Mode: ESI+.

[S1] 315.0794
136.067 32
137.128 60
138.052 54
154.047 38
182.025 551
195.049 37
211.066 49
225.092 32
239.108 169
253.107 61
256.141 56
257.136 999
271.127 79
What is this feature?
Tentative composition C10H16N2NaO8+. A better scan would help confirm this. Much of the strong signal is not assigned to this ion. It comes off at 176 s.

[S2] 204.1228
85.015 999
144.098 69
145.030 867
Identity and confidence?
Tentative composition C9H18NO4+. A better scan would help confirm this. (p = 0.71). It comes off at 178 s.

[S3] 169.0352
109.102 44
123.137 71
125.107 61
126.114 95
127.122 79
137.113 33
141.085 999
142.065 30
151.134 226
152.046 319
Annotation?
Tentative composition C5H5N4O3+. A better scan would help confirm this. Much of the strong signal is not assigned to this ion. It comes off at 177 s.

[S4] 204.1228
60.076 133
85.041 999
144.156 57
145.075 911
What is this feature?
Tentative composition C9H18NO4+. A better scan would help confirm this. Much of the strong signal is not assigned to this ion. It comes off at 177 s.

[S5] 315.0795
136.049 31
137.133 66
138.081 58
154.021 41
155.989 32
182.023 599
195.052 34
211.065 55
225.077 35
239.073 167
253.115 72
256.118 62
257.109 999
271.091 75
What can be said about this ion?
Tentative composition C10H16N2NaO8+. A better scan would help confirm this. Much of the strong signal is not assigned to this ion. It comes off at 178 s.

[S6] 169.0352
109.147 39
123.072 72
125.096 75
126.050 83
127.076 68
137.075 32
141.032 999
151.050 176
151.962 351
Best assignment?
Tentative composition C5H5N4O3+. A better scan would help confirm this. Much of the strong signal is not assigned to this ion. It comes off at 176 s.

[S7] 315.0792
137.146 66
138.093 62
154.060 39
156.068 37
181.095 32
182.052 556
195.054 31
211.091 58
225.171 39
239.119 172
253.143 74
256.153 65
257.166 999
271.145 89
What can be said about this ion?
Tentative composition C10H16N2NaO8+. A better scan would help confirm this. Much of the strong signal is not assigned to this ion. It comes off at 177 s.

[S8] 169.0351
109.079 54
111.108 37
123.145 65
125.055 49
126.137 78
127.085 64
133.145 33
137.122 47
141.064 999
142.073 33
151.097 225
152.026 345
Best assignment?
Tentative composition C5H5N4O3+. A better scan would help confirm this. Much of the strong signal is not assigned to this ion. It comes off at 178 s.

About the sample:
Mass spectrometer: LTQ Orbitrap Velos (Thermo Scientific)
Preparation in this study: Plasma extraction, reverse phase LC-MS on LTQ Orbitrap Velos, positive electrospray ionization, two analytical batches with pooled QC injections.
Run type: pooled QC
Dataset: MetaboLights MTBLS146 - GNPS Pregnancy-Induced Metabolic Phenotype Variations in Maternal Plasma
Tags: Homo sapiens
